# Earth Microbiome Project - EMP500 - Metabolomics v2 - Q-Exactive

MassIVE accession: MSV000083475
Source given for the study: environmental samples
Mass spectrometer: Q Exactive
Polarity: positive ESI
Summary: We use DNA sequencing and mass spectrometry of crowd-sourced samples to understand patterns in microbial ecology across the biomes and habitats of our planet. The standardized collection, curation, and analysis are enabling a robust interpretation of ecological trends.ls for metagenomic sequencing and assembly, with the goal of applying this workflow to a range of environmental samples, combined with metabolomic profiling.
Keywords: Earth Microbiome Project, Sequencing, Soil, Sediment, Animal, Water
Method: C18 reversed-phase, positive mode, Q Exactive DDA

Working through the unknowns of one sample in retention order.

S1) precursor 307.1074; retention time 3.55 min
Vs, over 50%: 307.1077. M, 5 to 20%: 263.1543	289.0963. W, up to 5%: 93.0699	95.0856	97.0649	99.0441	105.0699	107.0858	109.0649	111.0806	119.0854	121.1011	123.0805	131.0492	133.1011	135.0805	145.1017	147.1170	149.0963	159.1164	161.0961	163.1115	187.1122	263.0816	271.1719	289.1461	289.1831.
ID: Precursor loses H2O to 289.0963. Low-mass fragments fit 163.1115 C11H15O+, 149.0963 C10H13O+, 135.0805 C9H11O+, 123.0805 C8H11O+, 119.0854 C9H11+, 111.0806 C7H11O+, 109.0649 C7H9O+, 107.0858 C8H11+, 105.0699 C8H9+, 99.0441 C5H7O2+, 97.0649 C6H9O+, 95.0856 C7H11+, 93.0699 C7H9+.

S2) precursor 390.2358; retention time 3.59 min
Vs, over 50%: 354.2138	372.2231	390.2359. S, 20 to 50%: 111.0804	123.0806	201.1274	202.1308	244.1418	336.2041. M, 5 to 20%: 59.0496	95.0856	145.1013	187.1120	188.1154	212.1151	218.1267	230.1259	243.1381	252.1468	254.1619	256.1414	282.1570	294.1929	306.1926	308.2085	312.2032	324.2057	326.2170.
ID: Composition C23H33O5+; not identified further. The selected precursor is its M+1 isotope peak.

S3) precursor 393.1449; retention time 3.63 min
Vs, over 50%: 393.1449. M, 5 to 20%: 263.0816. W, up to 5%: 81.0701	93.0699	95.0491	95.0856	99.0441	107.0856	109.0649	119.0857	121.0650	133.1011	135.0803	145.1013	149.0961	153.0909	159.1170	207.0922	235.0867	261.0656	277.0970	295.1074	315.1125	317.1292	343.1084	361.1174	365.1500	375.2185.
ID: Ion formula probably C22H21N2O5+. A better scan would help confirm this.
Fragment ions: 81.0701 C6H9+; 93.0699 C7H9+; 95.0491 C6H7O+; 95.0856 C7H11+; 99.0441 C5H7O2+; 107.0856 C8H11+; 109.0649 C7H9O+; 119.0857 C9H11+; 121.0650 C8H9O+; 135.0803 C9H11O+; 149.0961 C10H13O+; 153.0909 C9H13O2+; 207.0922 C14H11N2+; 235.0867 C15H11N2O+; 261.0656 C16H9N2O2+; 263.0816 C16H11N2O2+; 277.0970 C17H13N2O2+; 295.1074 C17H15N2O3+; 315.1125 C20H15N2O2+; 317.1292 C20H17N2O2+; 343.1084 C21H15N2O3+; 361.1174 C21H17N2O4+; 365.1500 C21H21N2O4+; 393.1449 C22H21N2O5+ precursor

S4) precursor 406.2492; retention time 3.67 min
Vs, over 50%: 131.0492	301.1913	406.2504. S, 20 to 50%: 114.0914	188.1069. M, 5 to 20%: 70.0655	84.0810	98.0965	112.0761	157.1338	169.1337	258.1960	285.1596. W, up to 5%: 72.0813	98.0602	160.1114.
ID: [M+H]+ of C25H31N3O2; a weak lead is O=C1CC(c2ccccc2)NCCCN(C(=O)C=Cc2ccccc2)CCCCN1 or something close to it.
Fragment ions: 70.0655 C4H8N+; 72.0813 C4H10N+; 84.0810 C5H10N+; 98.0602 C5H8NO+; 98.0965 C6H12N+; 112.0761 C6H10NO+; 114.0914 C6H12NO+; 131.0492 C9H7O+; 157.1338 C8H17N2O+; 160.1114 C11H14N+; 169.1337 C9H17N2O+; 188.1069 C12H14NO+; 258.1960 C16H24N3+; 285.1596 C17H21N2O2+; 301.1913 C18H25N2O2+; 406.2504 C25H32N3O2+ precursor
Structure candidates for C25H31N3O2 [M+H]+, most likely first: O=C1CC(c2ccccc2)NCCCN(C(=O)C=Cc2ccccc2)CCCCN1: 0.40; Celacinnine, O=C(C=Cc1ccccc1)N1CCCCNC(c2ccccc2)CC(O)=NCCC1: 0.17; other: 0.43

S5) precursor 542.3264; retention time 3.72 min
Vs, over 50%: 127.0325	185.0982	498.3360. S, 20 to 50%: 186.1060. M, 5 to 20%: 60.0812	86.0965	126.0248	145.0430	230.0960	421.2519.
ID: Precursor loses CO2 to 498.3360. Low-mass fragments fit 86.0965 C5H12N+, 60.0812 C3H10N+.

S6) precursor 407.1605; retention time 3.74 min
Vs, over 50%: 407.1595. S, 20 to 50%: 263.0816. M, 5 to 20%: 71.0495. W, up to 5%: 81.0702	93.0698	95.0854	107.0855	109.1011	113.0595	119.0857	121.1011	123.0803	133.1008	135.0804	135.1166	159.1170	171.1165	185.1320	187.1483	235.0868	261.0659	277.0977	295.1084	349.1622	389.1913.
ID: Ion formula probably C23H23N2O5+.
Fragment ions: 71.0495 C4H7O+; 81.0702 C6H9+; 93.0698 C7H9+; 95.0854 C7H11+; 107.0855 C8H11+; 109.1011 C8H13+; 113.0595 C6H9O2+; 119.0857 C9H11+; 123.0803 C8H11O+; 135.0804 C9H11O+; 171.1165 C13H15+; 185.1320 C14H17+; 235.0868 C15H11N2O+; 261.0659 C16H9N2O2+; 263.0816 C16H11N2O2+; 277.0977 C17H13N2O2+; 295.1084 C17H15N2O3+; 407.1595 C23H23N2O5+ precursor
Structure candidates for C23H22N2O5 [M+H]+, most likely first: C#CCOC(=O)CC1C(C(=O)OCC)=C(N)Oc2ccc(-c3ccc(N)cc3)cc21: 0.15; C#CCOC(=O)CC1C(C(=O)OCC)=C(N)Oc2ccc(-c3cccc(N)c3)cc21: 0.04; C#Cc1ccccc1-c1ncnc2cc(OCCOC(C)=O)c(OCCOC)cc12: 0.04; other: 0.77

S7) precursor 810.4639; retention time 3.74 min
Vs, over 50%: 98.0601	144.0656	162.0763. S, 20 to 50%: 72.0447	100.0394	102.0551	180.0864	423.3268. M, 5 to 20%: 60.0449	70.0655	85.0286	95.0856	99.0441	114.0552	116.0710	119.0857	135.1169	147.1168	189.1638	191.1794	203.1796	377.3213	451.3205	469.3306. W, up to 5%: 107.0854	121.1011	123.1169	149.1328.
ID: Ion formula probably C42H68NO14+.
Fragment ions: 85.0286 C4H5O2+; 95.0856 C7H11+; 99.0441 C5H7O2+; 107.0854 C8H11+; 119.0857 C9H11+; 149.1328 C11H17+; 162.0763 C6H12NO4+; 180.0864 C6H14NO5+; 189.1638 C14H21+; 191.1794 C14H23+; 203.1796 C15H23+; 377.3213 C28H41+; 423.3268 C29H43O2+; 451.3205 C30H43O3+; 469.3306 C30H45O4+

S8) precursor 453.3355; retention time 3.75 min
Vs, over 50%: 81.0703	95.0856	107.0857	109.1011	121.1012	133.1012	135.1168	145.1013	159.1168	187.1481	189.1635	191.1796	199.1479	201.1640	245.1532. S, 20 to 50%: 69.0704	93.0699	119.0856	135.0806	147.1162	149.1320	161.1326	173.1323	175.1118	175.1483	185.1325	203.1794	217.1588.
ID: Low-mass fragments fit 149.1320 C11H17+, 135.0806 C9H11O+, 119.0856 C9H11+, 109.1011 C8H13+, 107.0857 C8H11+, 95.0856 C7H11+, 93.0699 C7H9+, 81.0703 C6H9+, 69.0704 C5H9+.

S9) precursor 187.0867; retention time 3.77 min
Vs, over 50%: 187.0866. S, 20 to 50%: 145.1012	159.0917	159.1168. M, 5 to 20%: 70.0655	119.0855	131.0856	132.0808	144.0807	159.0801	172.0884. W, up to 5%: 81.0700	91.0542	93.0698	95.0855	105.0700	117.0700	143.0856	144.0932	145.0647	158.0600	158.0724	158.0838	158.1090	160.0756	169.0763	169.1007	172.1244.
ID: C11H11N2O+; most likely C11H10N2O as [M+H]+. No structure assigned.
Fragment ions: 91.0542 C7H7+; 93.0698 C7H9+; 105.0700 C8H9+; 117.0700 C9H9+; 119.0855 C9H11+; 131.0856 C10H11+; 132.0808 C9H10N+; 144.0807 C10H10N+; 145.0647 C10H9O+; 158.0600 C10H8NO+; 159.0917 C10H11N2+; 160.0756 C10H10NO+; 169.0763 C11H9N2+; 187.0866 C11H11N2O+ precursor

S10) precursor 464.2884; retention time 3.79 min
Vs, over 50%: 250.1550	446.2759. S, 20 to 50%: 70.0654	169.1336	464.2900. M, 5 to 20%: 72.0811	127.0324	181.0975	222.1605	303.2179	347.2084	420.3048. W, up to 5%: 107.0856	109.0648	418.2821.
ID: Tentative formulas, best first: C23H38N5O5+ (89% of fragment height). Low-mass fragments fit 169.1336 C9H17N2O+, 72.0811 C4H10N+, 70.0654 C4H8N+.

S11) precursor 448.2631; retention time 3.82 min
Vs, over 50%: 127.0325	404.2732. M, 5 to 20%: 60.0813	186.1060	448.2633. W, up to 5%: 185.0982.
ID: Tentative formulas, best first: C24H38N3O3S+ (100% of fragment height). Top candidate: [M+H]+ of C24H37N3O3S. If C24H38N3O3S+: fragments: 404.2732 C23H38N3OS+, 186.1060 C8H16N3S+, 127.0325 C5H7N2S+, 60.0813 C3H10N+. Precursor loses CO2 to 404.2732.

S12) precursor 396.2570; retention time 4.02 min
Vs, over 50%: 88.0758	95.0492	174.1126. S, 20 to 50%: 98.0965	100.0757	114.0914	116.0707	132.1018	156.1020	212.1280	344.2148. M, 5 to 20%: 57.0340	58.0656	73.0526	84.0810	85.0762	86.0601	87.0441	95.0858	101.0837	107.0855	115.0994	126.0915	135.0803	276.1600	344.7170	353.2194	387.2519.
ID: Tentative formulas, best first: C22H38NO3S+ (84% of fragment height). Top candidate: [M+H]+ of C22H37NO3S. If C22H38NO3S+: fragment formulas: 276.1600 C16H22NO3+, 212.1280 C11H18NO3+, 174.1126 C8H16NO3+, 156.1020 C8H14NO2+, 135.0803 C9H11O+, 132.1018 C6H14NO2+, 126.0915 C7H12NO+, 116.0707 C5H10NO2+, 114.0914 C6H12NO+, 107.0855 C8H11+, 100.0757 C5H10NO+, 98.0965 C6H12N+, 95.0858 C7H11+, 95.0492 C6H7O+, 88.0758 C4H10NO+, 87.0441 C4H7O2+, 86.0601 C4H8NO+, 84.0810 C5H10N+, 58.0656 C3H8N+, 57.0340 C3H5O+.

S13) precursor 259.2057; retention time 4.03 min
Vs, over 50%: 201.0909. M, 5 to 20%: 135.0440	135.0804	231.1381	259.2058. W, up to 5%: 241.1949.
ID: Ion formula probably C18H27O+. Much of the strong signal is not assigned to this ion.

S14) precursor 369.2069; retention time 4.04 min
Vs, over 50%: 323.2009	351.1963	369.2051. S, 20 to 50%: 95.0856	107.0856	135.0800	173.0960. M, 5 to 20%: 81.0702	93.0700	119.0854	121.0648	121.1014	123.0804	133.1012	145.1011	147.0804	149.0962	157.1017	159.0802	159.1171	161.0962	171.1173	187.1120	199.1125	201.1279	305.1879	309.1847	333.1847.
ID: Ion formula probably C23H29O4+.
Fragment ions: 81.0702 C6H9+; 93.0700 C7H9+; 95.0856 C7H11+; 107.0856 C8H11+; 119.0854 C9H11+; 121.0648 C8H9O+; 123.0804 C8H11O+; 135.0800 C9H11O+; 147.0804 C10H11O+; 149.0962 C10H13O+; 157.1017 C12H13+; 159.0802 C11H11O+; 161.0962 C11H13O+; 171.1173 C13H15+; 173.0960 C12H13O+; 187.1120 C13H15O+; 199.1125 C14H15O+; 201.1279 C14H17O+; 309.1847 C21H25O2+; 323.2009 C22H27O2+; 333.1847 C23H25O2+; 351.1963 C23H27O3+; 369.2051 C23H29O4+ precursor

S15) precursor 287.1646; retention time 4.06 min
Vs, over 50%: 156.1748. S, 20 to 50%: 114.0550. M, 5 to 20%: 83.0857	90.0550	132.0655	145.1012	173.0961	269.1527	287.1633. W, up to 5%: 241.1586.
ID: Ion formula probably C18H23O3+. Much of the strong signal is not assigned to this ion.

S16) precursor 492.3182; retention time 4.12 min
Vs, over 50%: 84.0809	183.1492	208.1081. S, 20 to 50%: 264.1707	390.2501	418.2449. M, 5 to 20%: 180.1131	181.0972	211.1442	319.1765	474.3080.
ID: Precursor loses H2O to 474.3080. Low-mass fragments fit 84.0809 C5H10N+.

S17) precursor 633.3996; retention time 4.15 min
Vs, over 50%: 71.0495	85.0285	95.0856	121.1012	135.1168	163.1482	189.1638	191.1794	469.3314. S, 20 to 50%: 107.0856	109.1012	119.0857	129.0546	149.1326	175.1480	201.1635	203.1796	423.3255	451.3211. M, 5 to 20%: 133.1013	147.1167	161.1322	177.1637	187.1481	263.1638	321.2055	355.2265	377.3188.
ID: C36H57O9+; most likely C36H56O9 as [M+H]+. No structure assigned.
Fragment ions: 71.0495 C4H7O+; 85.0285 C4H5O2+; 95.0856 C7H11+; 107.0856 C8H11+; 109.1012 C8H13+; 119.0857 C9H11+; 129.0546 C6H9O3+; 149.1326 C11H17+; 163.1482 C12H19+; 175.1480 C13H19+; 177.1637 C13H21+; 187.1481 C14H19+; 189.1638 C14H21+; 191.1794 C14H23+; 201.1635 C15H21+; 203.1796 C15H23+; 263.1638 C16H23O3+; 321.2055 C19H29O4+; 355.2265 C23H31O3+; 423.3255 C29H43O2+; 451.3211 C30H43O3+; 469.3314 C30H45O4+
Structure candidates for C36H56O9 [M+H]+, most likely first: CC1CCC2(C(=O)O)CCC3(C(=O)O)C(=CCC4C5(C)CCC(OC6OC(C)C(O)C(O)C6O)C(C)(C)C5CCC43C)C2C1C: 0.15; Calenduloside E, CC1(C)CCC2(C(=O)O)CCC3(C)C(=CCC4C5(C)CCC(OC6OC(C(=O)O)C(O)C(O)C6O)C(C)(C)C5CCC43C)C2C1: 0.06; other: 0.79

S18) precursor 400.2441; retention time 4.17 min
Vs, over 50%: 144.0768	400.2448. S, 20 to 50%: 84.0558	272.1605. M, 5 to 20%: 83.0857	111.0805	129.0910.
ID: Tentative formulas, best first: C19H34N3O6+ (100% of fragment height). Top candidate: [M+H]+ of C19H33N3O6. If C19H34N3O6+: fragment formulas: 272.1605 C12H22N3O4+, 144.0768 C5H10N3O2+, 129.0910 C7H13O2+, 111.0805 C7H11O+, 84.0558 C3H6N3+, 83.0857 C6H11+.

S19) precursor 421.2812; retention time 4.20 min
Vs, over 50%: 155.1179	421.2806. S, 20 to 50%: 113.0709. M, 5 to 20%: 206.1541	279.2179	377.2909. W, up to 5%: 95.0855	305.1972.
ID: C22H37N4O4+; most likely C22H36N4O4 as [M+H]+. No structure assigned.
Fragment ions: 95.0855 C7H11+; 113.0709 C5H9N2O+; 155.1179 C8H15N2O+; 206.1541 C13H20NO+; 279.2179 C15H27N4O+; 305.1972 C16H25N4O2+; 377.2909 C21H37N4O2+; 421.2806 C22H37N4O4+ precursor
